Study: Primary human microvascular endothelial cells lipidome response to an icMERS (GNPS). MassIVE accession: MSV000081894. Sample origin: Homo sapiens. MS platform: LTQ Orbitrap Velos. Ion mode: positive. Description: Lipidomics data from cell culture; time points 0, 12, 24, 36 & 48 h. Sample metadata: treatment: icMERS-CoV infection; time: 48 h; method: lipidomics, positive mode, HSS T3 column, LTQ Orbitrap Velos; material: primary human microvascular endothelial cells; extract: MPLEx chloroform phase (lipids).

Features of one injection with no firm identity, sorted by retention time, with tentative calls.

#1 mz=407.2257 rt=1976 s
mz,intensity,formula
95.0849,45,C7H11+
97.0253,11,
97.1007,19,C7H13+
99.0795,13,C6H11O+
107.0845,6,C8H11+
109.1005,67,C8H13+
111.1162,73,C8H15+
121.1007,13,C9H13+
123.0798,12,C8H11O+
123.1161,100,C9H15+
125.0951,7,C8H13O+
125.1319,10,C9H17+
127.1110,7,C8H15O+
135.1164,14,C10H15+
136.9720,71,C3H5O2S2+
137.0954,7,C9H13O+
137.1318,42,C10H17+
139.1113,7,C9H15O+
149.1313,11,C11H17+
151.1474,37,C11H19+
153.1264,8,C10H17O+
155.1057,8,C9H15O2+
163.1464,11,C12H19+
164.9665,9,C4H5O3S2+
165.1633,20,C12H21+
177.1635,10,C13H21+
179.1421,7,C12H19O+
179.1785,9,C13H23+
182.9774,31,C4H7O4S2+
191.1786,8,C14H23+
205.1949,8,C15H25+
233.2253,7,C17H29+
349.3435,19,
351.2486,9,
365.3754,19,
389.3746,44,
What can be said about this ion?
Likely formula C20H38O4S2 ([M+H]+, ion C20H39O4S2+). Confidence 0.77.

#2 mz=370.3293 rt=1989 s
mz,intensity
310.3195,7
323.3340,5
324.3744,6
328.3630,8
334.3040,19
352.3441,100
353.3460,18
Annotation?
Ion formula probably C22H44NO3+. This scan alone may not settle the call. Much of the strong signal is not assigned to this ion.

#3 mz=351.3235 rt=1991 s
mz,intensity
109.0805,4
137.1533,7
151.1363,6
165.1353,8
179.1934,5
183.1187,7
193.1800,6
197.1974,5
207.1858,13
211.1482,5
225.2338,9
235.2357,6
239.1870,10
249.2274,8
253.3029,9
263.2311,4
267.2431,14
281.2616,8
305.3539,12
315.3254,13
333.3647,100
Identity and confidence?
Ion formula C23H43O2+; adduct and structure open. This scan alone may not settle the call. Much of the strong signal is not assigned to this ion.

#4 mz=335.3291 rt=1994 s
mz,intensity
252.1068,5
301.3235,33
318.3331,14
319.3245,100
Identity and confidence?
Ion formula C23H43O+; adduct and structure open. This scan alone may not settle the call. Much of the strong signal is not assigned to this ion.

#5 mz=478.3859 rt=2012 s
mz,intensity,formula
95.0849,46,C7H11+
99.0422,25,
102.1273,76,C6H16N+
106.0596,15,
109.1003,94,C8H13+
110.1038,37,
111.1161,36,C8H15+
119.0156,24,
120.9945,24,
123.1159,43,C9H15+
124.1189,22,
127.1120,17,C8H15O+
137.1319,40,C10H17+
156.0399,14,
167.9921,32,
179.1056,22,C11H15O2+
221.0318,19,
241.1457,15,C16H19NO+•
300.3241,100,C19H42NO+
302.7866,16,
365.2799,24,
413.7885,16,
434.4675,19,
434.8302,16,
What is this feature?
Ion formula probably C29H52NO4+. This scan alone may not settle the call. Confidence 0.81.

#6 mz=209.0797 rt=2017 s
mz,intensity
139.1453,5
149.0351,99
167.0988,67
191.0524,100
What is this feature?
Ion formula probably C11H13O4+. This scan alone may not settle the call. Much of the strong signal is not assigned to this ion.

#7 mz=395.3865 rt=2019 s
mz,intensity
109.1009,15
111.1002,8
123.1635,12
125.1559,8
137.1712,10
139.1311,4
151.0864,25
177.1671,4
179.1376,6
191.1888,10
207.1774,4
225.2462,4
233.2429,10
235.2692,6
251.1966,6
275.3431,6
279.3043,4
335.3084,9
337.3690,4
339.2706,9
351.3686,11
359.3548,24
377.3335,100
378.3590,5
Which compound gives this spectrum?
Ion formula C26H51O2+; adduct and structure open. This scan alone may not settle the call. Much of the strong signal is not assigned to this ion.

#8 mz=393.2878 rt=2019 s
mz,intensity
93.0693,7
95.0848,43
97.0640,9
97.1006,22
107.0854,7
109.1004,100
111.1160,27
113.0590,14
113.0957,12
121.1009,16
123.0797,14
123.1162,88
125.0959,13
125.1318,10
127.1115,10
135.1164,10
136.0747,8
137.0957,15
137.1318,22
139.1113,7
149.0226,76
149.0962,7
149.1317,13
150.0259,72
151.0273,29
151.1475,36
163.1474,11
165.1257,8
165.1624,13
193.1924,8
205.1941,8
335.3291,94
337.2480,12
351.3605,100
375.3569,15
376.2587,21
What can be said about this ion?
Fragments with one fitting formula: 165.1624 C12H21+, 163.1474 C12H19+, 151.1475 C11H19+, 149.1317 C11H17+, 139.1113 C9H15O+, 137.1318 C10H17+, 137.0957 C9H13O+, 135.1164 C10H15+, 127.1115 C8H15O+, 125.1318 C9H17+, 125.0959 C8H13O+, 123.1162 C9H15+, 123.0797 C8H11O+, 121.1009 C9H13+, 113.0957 C7H13O+, 113.0590 C6H9O2+, 111.1160 C8H15+, 109.1004 C8H13+, 107.0854 C8H11+, 97.1006 C7H13+, 95.0848 C7H11+, 93.0693 C7H9+.

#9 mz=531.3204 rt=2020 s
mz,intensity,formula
292.2006,8,
307.1077,5,C16H20O4P+
363.1637,29,
419.1960,100,C23H32O5P+
475.2578,30,C27H40O5P+
What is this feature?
Ion formula probably C31H48O5P+. Confidence 0.62.

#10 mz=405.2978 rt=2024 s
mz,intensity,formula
95.0848,12,C7H11+
97.1003,9,C7H13+
107.0851,7,C8H11+
109.1005,16,C8H13+
111.1162,9,C8H15+
121.1004,10,C9H13+
123.0801,5,C8H11O+
123.1163,15,C9H15+
135.1162,5,C10H15+
137.0956,13,C9H13O+
137.1315,8,C10H17+
139.0753,5,C8H11O2+
149.0226,100,C8H5O3+
149.1314,4,C11H17+
151.1474,6,C11H19+
153.0904,6,C9H13O2+
165.1625,4,C12H21+
167.1062,4,C10H15O2+
177.1264,6,C12H17O+
331.1446,6,
387.3564,7,
Identity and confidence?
Likely formula C25H40O4 ([M+H]+, ion C25H41O4+). Confidence 0.85.

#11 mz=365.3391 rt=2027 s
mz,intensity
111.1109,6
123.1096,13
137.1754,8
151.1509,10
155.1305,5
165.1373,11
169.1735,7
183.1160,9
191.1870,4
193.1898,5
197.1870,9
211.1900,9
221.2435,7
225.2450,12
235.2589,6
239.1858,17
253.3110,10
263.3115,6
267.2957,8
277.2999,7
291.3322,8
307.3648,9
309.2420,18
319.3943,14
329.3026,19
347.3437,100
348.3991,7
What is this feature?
Ion formula C24H45O2+; adduct and structure open. This scan alone may not settle the call. Much of the strong signal is not assigned to this ion.

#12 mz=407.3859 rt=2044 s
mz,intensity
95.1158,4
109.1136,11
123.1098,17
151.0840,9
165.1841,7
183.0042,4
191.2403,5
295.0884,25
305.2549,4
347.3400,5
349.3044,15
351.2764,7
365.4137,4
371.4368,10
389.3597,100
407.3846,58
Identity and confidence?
Ion formula C27H51O2+; adduct and structure open. This scan alone may not settle the call. Much of the strong signal is not assigned to this ion.

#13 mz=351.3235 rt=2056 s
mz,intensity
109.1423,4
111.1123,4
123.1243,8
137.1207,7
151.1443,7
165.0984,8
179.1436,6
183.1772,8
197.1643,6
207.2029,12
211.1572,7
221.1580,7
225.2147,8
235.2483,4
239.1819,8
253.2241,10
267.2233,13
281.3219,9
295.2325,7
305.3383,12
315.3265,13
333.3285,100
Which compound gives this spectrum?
Ion formula C23H43O2+; adduct and structure open. This scan alone may not settle the call. Much of the strong signal is not assigned to this ion.

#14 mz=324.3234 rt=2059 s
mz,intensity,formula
93.0687,1,C7H9+
95.0847,4,C7H11+
97.0641,1,C6H9O+
97.1003,3,C7H13+
101.0589,1,
107.0847,1,C8H11+
109.1006,3,C8H13+
111.0802,1,C7H11O+
111.1161,3,C8H15+
121.1005,3,C9H13+
123.1162,2,C9H15+
125.0956,1,C8H13O+
135.0794,1,
135.1163,2,C10H15+
137.1318,1,C10H17+
139.1111,1,C9H15O+
149.1317,2,C11H17+
151.1474,1,C11H19+
163.1474,1,C12H19+
191.1784,1,
198.1852,1,C12H24NO+
282.3143,3,C19H40N+
283.3166,1,
289.2870,2,C21H37+
307.2976,11,C21H39O+
324.3244,100,C21H42NO+ (precursor)
What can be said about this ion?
A weak lead: FA 21:1 amide, C21H41NO, [M+H]+. Confidence 0.63.

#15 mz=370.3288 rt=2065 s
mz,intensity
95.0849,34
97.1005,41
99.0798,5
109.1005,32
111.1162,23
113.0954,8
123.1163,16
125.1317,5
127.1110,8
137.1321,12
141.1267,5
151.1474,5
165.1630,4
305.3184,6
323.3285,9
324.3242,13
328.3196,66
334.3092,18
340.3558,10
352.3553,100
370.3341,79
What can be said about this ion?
Losses from the precursor: 2 H2O to 334.3092, C2H2O to 328.3196, CH2O2 to 324.3242. Fragments with one fitting formula: 151.1474 C11H19+, 141.1267 C9H17O+, 137.1321 C10H17+, 127.1110 C8H15O+, 125.1317 C9H17+, 123.1163 C9H15+, 113.0954 C7H13O+, 111.1162 C8H15+, 109.1005 C8H13+, 97.1005 C7H13+, 95.0849 C7H11+.

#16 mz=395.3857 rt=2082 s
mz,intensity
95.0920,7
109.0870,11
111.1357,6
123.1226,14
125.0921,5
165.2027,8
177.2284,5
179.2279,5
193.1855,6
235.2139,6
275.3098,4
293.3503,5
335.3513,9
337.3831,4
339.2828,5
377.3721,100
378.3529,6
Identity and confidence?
Ion formula probably C26H51O2+.
